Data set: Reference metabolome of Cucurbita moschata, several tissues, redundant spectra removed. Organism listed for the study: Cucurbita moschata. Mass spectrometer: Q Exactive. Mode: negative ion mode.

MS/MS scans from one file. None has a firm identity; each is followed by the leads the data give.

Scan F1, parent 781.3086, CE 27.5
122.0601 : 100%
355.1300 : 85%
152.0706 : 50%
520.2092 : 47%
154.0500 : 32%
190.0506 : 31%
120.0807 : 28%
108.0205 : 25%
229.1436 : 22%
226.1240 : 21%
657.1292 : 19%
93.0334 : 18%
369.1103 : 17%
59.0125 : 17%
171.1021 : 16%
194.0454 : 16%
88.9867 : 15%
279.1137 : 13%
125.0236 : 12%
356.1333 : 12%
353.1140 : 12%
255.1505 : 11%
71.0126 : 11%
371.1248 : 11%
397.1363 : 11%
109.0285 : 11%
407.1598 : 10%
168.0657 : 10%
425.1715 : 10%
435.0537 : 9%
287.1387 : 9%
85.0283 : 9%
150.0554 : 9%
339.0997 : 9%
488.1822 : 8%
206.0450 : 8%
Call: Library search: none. No formula scored well. Fragments with one fitting formula: 108.0205 C4H2N3O-.

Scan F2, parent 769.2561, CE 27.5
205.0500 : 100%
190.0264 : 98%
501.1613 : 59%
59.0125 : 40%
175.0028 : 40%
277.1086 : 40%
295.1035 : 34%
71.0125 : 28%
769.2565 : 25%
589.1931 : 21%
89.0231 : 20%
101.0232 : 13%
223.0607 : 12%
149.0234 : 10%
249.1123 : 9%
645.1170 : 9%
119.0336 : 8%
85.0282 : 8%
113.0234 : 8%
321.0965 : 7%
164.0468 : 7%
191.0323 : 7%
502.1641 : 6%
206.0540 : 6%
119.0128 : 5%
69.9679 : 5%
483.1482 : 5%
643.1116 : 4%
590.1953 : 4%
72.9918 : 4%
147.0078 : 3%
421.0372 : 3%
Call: Composition C35H45O19-; not identified further.

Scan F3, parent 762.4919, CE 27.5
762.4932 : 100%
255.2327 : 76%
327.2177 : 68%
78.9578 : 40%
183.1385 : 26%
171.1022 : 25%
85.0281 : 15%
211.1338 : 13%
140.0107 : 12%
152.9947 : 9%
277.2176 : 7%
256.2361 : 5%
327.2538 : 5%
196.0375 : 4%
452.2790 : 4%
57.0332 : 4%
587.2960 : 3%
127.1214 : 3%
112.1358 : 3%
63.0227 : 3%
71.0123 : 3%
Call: Tentative composition C39H73NO11P-. Confidence 0.51.
Assigned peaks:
- m/z 762.4932 C39H73NO11P- (precursor)
- m/z 452.2790 C21H43NO7P-
- m/z 327.2177 C18H31O5-
- m/z 277.2176 C18H29O2-
- m/z 255.2327 C16H31O2-
- m/z 211.1338 C12H19O3-
- m/z 171.1022 C9H15O3-

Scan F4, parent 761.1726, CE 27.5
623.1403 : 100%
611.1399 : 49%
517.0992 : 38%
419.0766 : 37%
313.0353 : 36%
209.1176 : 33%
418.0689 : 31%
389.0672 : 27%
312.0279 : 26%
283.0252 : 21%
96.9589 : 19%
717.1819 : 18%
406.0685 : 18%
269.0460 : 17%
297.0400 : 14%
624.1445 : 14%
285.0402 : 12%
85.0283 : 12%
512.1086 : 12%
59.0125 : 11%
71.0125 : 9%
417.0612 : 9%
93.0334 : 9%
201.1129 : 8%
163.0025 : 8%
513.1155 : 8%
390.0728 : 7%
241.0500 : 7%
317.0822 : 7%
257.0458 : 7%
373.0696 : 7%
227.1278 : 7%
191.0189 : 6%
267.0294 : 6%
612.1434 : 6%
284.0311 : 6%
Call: Tentative composition C38H33O17-.

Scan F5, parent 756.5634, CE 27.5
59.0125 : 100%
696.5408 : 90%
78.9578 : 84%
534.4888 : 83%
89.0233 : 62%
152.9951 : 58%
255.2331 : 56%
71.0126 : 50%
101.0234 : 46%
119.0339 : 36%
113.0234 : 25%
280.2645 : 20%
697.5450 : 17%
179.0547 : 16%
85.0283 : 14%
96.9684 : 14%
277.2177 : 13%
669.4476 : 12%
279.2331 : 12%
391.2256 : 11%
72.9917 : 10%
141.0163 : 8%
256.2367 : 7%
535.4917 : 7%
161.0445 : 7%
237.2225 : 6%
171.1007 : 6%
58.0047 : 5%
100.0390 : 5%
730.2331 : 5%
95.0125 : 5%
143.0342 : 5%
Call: Composition C42H78NO10-; not identified further.

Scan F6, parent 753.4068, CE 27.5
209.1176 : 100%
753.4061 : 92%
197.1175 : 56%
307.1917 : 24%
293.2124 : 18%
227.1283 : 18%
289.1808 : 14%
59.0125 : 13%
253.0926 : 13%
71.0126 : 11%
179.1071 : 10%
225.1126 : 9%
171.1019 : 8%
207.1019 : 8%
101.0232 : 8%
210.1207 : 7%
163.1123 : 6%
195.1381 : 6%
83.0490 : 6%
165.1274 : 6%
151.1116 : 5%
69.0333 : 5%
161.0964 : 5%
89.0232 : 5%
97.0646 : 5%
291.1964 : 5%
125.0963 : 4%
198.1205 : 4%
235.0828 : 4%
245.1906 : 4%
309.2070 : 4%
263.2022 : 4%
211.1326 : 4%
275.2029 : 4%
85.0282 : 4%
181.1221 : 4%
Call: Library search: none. Ranked ion formulas (unconfirmed): C40H57N4O10- 0.09.

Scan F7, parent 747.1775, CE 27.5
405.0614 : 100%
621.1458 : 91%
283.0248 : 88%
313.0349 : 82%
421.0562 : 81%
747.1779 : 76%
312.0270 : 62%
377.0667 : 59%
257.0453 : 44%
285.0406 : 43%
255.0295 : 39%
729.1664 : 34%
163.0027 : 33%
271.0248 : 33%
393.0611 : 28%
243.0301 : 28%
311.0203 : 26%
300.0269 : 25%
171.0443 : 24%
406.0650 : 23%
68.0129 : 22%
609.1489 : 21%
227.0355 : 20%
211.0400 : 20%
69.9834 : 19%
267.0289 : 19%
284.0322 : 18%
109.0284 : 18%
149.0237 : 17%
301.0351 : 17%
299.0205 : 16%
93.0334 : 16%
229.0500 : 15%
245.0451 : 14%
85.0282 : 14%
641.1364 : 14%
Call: Tentative composition C34H35O19-.

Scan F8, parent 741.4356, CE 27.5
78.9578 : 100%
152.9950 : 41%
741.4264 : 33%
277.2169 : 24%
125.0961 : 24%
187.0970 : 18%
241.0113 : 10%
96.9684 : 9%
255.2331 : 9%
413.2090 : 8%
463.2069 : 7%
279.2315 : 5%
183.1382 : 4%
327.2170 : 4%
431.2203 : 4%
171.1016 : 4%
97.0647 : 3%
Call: Tentative composition C39H66O11P-.

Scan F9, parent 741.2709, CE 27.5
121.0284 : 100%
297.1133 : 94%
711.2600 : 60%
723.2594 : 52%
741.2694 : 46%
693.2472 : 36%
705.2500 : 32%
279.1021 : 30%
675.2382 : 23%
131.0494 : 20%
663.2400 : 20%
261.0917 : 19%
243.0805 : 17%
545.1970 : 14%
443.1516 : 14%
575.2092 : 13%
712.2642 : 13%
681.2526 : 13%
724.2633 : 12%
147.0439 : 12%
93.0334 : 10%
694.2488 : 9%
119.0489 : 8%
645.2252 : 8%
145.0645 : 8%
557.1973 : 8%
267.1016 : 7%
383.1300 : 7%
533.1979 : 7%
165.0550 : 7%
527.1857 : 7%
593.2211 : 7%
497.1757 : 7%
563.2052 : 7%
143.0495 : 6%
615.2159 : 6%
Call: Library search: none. No formula scored well. Precursor loses C2H4O2 to 681.2526.

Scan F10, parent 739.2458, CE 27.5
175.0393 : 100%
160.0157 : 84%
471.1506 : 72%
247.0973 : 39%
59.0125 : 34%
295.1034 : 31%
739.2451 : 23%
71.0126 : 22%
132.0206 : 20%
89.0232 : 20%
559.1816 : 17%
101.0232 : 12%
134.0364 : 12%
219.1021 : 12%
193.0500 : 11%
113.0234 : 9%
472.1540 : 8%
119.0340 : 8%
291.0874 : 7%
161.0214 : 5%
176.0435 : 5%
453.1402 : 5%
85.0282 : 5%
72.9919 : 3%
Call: Composition C34H43O18-; not identified further.

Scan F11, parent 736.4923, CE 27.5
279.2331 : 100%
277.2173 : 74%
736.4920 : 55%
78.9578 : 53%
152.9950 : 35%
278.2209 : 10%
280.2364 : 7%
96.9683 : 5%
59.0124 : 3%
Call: Tentative composition C41H71NO8P-. This spectrum alone may not be enough to confirm it. Confidence 0.69.
Assigned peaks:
- m/z 736.4920 C41H71NO8P- (precursor)
- m/z 279.2331 C18H31O2-
- m/z 277.2173 C18H29O2-

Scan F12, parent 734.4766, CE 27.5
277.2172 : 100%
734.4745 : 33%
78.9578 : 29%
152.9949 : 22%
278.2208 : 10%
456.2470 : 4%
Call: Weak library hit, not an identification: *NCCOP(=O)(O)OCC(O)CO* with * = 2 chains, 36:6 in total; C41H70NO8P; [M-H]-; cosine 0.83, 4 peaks. No formula scored well.

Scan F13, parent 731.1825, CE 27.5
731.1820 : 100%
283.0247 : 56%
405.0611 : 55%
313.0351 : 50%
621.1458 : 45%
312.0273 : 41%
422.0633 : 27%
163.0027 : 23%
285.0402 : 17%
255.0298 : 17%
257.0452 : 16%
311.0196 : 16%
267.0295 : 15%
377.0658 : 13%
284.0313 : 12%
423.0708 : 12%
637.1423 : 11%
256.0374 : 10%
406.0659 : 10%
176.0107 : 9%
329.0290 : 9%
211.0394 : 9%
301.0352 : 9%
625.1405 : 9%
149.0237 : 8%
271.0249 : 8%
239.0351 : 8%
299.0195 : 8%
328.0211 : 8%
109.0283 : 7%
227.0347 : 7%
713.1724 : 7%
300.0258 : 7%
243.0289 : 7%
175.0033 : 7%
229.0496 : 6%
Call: Ion C34H35O18-, likely [M-H]- of C34H36O18; structure open.

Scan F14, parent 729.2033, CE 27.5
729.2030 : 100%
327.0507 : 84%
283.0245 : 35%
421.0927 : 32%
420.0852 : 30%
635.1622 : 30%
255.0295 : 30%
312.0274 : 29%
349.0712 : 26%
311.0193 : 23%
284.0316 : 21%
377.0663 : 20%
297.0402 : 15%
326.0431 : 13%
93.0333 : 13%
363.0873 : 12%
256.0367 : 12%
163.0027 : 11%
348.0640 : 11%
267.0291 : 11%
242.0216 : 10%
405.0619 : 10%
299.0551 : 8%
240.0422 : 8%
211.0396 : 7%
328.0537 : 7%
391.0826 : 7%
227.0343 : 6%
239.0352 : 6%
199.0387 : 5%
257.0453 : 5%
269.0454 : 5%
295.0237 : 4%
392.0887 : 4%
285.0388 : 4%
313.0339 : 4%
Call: Ion C35H37O17-, likely [M-H]- of C35H38O17; structure open.

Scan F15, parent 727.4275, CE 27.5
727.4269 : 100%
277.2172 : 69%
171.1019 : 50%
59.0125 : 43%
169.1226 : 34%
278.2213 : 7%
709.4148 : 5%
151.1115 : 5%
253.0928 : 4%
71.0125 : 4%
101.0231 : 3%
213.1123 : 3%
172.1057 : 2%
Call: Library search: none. Ranked ion formulas (unconfirmed): C39H59N4O9- 0.09.
